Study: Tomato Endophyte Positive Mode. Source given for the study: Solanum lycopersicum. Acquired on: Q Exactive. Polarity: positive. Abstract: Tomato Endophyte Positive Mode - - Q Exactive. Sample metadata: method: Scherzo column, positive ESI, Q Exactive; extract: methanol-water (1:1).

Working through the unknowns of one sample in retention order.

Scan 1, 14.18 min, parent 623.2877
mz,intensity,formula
433.2011,26,
445.2035,15,
446.2131,16,C31H28NO2+
447.2204,30,
458.2021,27,
459.2174,28,
460.2261,26,
487.2492,18,
518.2300,22,C29H32N3O6+
533.2564,42,C33H33N4O3+
545.2557,127,C34H33N4O3+
563.2667,93,C34H35N4O4+
605.2768,125,C36H37N4O5+
623.2878,999,C36H39N4O6+ precursor
Annotation: Ion C36H39N4O6+, likely [M+H]+ of C36H38N4O6; structure open. Class: Tetrapyrroles and derivatives. Estimated probability 0.86.

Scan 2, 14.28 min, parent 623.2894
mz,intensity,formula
433.2027,50,
445.1987,44,C26H27N3O4+•
447.2225,44,C22H31N4O6+
458.2098,71,
459.2209,59,C32H29NO2+•
499.2148,54,C34H29NO3+•
517.2247,52,C32H29N4O3+
518.2355,46,C34H32NO4+
529.2234,43,C33H29N4O3+
533.2557,82,C33H33N4O3+
545.2158,176,
563.2679,64,
605.2761,335,C36H37N4O5+
623.2892,999,C36H39N4O6+ precursor
Annotation: Best ion formula, uncertain: C36H39N4O6+. This scan alone may not settle the call. Estimated probability 0.76.

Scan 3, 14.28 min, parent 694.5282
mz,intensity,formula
79.0545,356,C6H7+
81.0702,575,C6H9+
93.0701,499,C7H9+
95.0857,367,C7H11+
105.0701,327,C8H9+
107.0858,408,C8H11+
109.1013,278,C8H13+
119.0858,301,C9H11+
121.1014,290,C9H13+
133.1014,304,C10H13+
145.1013,273,C11H13+
275.2007,999,C18H27O2+
321.2433,330,C20H33O3+
529.3900,784,
Annotation: Best ion formula, uncertain: C40H72NO8+. This scan alone may not settle the call. Estimated probability 0.75.

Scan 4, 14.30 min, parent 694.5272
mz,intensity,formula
79.0546,501,C6H7+
81.0702,752,C6H9+
91.0544,400,C7H7+
93.0701,611,C7H9+
95.0857,527,C7H11+
105.0701,415,C8H9+
107.0856,465,C8H11+
109.1014,345,C8H13+
119.0857,407,C9H11+
121.1014,333,C9H13+
133.1014,362,C10H13+
275.2006,999,C18H27O2+
321.2428,419,C20H33O3+
529.3894,807,
Annotation: Best ion formula, uncertain: C40H72NO8+. This scan alone may not settle the call. Estimated probability 0.75.

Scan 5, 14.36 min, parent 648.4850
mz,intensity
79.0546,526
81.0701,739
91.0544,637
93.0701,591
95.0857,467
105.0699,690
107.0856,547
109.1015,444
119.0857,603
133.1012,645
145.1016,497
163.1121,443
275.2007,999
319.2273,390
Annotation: Formula candidates: C38H66NO7+ 0.59. If C38H66NO7+: assigned ions: 319.2273 C20H31O3+, 275.2007 C18H27O2+, 163.1121 C11H15O+, 145.1016 C11H13+, 133.1012 C10H13+, 119.0857 C9H11+, 109.1015 C8H13+, 107.0856 C8H11+, 105.0699 C8H9+, 95.0857 C7H11+, 93.0701 C7H9+, 91.0544 C7H7+, 81.0701 C6H9+, 79.0546 C6H7+.

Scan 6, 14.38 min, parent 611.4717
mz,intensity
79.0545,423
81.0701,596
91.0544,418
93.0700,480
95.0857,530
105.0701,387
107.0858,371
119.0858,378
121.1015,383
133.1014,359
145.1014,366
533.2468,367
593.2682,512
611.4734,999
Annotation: By mass alone: 145.1014 C11H13+, 133.1014 C10H13+, 121.1015 C9H13+, 119.0858 C9H11+, 107.0858 C8H11+, 105.0701 C8H9+, 95.0857 C7H11+, 93.0700 C7H9+, 91.0544 C7H7+, 81.0701 C6H9+, 79.0545 C6H7+. Often a marker: 91.0544 (benzyl or tropylium); isomers are possible.

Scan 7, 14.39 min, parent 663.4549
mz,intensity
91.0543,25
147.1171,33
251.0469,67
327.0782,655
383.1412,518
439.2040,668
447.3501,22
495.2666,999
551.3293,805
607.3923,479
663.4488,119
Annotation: Formula candidates: C42H64O4P+ 0.48. Precursor loses C4H8 to 607.3923.

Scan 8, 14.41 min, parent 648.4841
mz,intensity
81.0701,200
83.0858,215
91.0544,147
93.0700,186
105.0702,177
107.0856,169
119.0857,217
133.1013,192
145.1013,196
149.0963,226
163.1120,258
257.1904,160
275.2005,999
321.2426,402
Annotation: Formula candidates: C38H66NO7+ 0.84. If C38H66NO7+: peaks explained: 321.2426 C20H33O3+, 275.2005 C18H27O2+, 257.1904 C18H25O+, 163.1120 C11H15O+, 149.0963 C10H13O+, 145.1013 C11H13+, 133.1013 C10H13+, 119.0857 C9H11+, 107.0856 C8H11+, 105.0702 C8H9+, 93.0700 C7H9+, 91.0544 C7H7+, 83.0858 C6H11+, 81.0701 C6H9+.

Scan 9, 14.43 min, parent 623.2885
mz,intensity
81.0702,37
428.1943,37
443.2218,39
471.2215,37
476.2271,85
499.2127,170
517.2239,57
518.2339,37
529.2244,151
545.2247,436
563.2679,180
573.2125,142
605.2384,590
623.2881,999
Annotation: Best ion formula, uncertain: C36H39N4O6+. This scan alone may not settle the call.

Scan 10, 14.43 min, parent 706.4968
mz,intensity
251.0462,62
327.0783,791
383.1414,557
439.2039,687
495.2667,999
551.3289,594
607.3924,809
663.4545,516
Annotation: Formula candidates: C44H69NO4P+ 0.10.

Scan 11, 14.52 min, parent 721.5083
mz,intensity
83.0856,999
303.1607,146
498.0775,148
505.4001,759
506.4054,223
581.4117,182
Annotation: Best ion formula, uncertain: C44H70N2O4P+. This ion alone may not settle the call.

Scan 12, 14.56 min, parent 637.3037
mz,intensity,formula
458.2028,68,
459.2128,74,
473.2350,104,
476.2200,71,
485.2333,49,
487.2502,37,
503.2473,45,C34H33NO3+•
518.2312,44,
531.2371,61,C30H33N3O6+•
559.2720,441,C35H35N4O3+
577.2820,134,C35H37N4O4+
591.2570,44,
619.2927,446,C37H39N4O5+
637.3033,999,C37H41N4O6+ precursor
Annotation: Best ion formula, uncertain: C37H41N4O6+. This scan alone may not settle the call. Estimated probability 0.64.

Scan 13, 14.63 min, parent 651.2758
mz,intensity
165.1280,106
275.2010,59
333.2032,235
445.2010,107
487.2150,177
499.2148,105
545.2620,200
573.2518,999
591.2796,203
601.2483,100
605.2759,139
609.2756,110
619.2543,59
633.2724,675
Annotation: By mass alone: 165.1280 C11H17O+.

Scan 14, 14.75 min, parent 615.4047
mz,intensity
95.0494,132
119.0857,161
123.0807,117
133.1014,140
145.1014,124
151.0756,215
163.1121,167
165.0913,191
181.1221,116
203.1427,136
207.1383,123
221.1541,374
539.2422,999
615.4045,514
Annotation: By mass alone: 163.1121 C11H15O+, 145.1014 C11H13+, 133.1014 C10H13+, 123.0807 C8H11O+, 119.0857 C9H11+, 95.0494 C6H7O+.

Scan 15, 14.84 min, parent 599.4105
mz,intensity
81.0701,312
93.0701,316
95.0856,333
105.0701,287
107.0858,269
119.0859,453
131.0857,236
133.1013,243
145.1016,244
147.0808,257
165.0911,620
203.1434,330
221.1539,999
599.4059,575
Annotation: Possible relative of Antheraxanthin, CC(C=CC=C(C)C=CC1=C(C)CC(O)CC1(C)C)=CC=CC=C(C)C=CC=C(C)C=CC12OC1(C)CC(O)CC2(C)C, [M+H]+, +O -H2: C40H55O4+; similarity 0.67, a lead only. Formula candidates: C40H55O4+ 0.77. If right, neutral C40H54O4, [M+H]+. If C40H55O4+: peaks explained: 221.1539 C14H21O2+, 203.1434 C14H19O+, 165.0911 C10H13O2+, 147.0808 C10H11O+, 145.1016 C11H13+, 133.1013 C10H13+, 131.0857 C10H11+, 119.0859 C9H11+, 107.0858 C8H11+, 105.0701 C8H9+, 95.0856 C7H11+, 93.0701 C7H9+, 81.0701 C6H9+.

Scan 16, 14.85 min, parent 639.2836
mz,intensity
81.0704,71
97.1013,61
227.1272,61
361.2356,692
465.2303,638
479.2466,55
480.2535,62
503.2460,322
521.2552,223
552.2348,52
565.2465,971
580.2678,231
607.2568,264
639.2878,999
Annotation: Precursor loses CH4O to 607.2568. By mass alone: 97.1013 C7H13+, 81.0704 C6H9+.

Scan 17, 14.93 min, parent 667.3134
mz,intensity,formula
93.0422,42,
165.7968,39,
479.2448,417,
487.2091,46,
521.2934,179,
551.2658,70,C33H35N4O4+
565.2811,217,C34H37N4O4+
575.2659,75,C35H35N4O4+
579.2944,216,
580.3052,999,
607.2935,194,C36H39N4O5+
635.2890,253,C37H39N4O6+
639.2798,52,C36H39N4O7+
667.3157,769,C38H43N4O7+ precursor
Annotation: Best ion formula, uncertain: C38H43N4O7+. Estimated probability 0.57.
Possible structures for C38H42N4O7 [M+H]+ (probability): C=Cc1c2[nH]c(c1C)C=C1N=C(C(=C(O)C(=O)OC)C3=NC(=CC4=NC(=C2)C(C)=C4CC)C(C)=C3C(=O)OC)C(CCC(=O)OCC)C1C 0.09 | CCC1=C(C)C2=NC1=CC1=NC(=C(C(=O)C(=O)OC)C3=NC(=CC4=NC(=C2)C(CC)=C4C)C(C)C3CCCC(=O)OC)C(C(=O)OC)=C1C (in silico) 0.04 | something else 0.87

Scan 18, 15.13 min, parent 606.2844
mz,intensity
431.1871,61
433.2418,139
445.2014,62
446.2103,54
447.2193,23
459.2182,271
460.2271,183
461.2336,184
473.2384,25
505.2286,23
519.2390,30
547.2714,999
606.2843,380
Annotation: Formula candidates: C30H44N3O8S+ 0.09. Precursor loses C6H10O4 to 460.2271.

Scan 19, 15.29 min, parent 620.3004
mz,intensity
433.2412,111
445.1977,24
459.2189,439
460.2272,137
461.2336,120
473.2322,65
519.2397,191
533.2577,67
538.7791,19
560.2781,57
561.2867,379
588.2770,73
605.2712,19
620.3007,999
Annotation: Formula candidates: C39H42NO6+ 0.34; C31H46N3O8S+ 0.10. Precursor loses C2H4O2 to 560.2781.

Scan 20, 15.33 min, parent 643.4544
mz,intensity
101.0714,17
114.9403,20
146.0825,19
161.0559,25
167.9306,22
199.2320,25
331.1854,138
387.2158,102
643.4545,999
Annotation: Best ion formula, uncertain: C37H64NaO7+. This scan alone may not settle the call.

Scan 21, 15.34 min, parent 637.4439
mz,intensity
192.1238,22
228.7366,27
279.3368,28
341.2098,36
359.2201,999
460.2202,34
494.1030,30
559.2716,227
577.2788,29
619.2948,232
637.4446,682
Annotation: Formula candidates: C33H66O9P+ 0.13.

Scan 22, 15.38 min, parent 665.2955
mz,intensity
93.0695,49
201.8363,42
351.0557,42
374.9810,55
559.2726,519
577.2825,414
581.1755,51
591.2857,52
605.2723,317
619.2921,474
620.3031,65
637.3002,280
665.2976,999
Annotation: Formula candidates: C36H42N4NaO7+ 0.10. Precursor loses CO to 637.3002, CH2O2 to 619.2921. By mass alone: 93.0695 C7H9+.

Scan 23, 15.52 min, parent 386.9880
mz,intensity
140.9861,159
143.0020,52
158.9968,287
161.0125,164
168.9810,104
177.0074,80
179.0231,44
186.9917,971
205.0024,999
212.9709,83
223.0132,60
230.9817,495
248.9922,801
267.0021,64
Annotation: Reads as metal adduct ion. Estimated probability 0.82.

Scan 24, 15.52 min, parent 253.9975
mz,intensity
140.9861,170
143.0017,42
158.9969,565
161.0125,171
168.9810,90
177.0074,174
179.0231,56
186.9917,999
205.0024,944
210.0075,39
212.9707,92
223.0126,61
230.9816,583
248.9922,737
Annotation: Reads as metal adduct ion. Estimated probability 0.85.

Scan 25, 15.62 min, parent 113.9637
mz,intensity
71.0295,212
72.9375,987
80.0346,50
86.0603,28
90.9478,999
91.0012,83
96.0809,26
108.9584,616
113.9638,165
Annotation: Likely iron adduct ion: FeC2H4NO+. Estimated probability 0.97.

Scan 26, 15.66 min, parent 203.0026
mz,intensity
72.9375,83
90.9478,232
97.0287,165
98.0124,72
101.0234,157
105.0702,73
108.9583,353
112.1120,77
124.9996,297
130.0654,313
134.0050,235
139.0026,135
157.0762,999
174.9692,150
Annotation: By mass alone: 101.0234 C4H5O3+, 97.0287 C5H5O2+.

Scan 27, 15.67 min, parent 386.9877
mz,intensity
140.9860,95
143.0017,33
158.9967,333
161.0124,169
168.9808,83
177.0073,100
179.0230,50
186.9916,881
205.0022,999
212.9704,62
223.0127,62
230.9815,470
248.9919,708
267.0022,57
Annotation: Reads as metal adduct ion. Estimated probability 0.82.

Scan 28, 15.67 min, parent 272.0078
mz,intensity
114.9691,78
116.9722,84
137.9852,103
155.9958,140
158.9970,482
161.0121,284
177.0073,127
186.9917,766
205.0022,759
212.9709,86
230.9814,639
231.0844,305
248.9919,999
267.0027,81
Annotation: Reads as metal adduct ion. Estimated probability 0.64.

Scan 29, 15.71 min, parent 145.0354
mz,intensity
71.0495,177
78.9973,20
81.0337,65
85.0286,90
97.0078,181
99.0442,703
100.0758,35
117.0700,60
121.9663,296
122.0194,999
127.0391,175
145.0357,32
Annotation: By mass alone: 99.0442 C5H7O2+, 85.0286 C4H5O2+, 71.0495 C4H7O+.
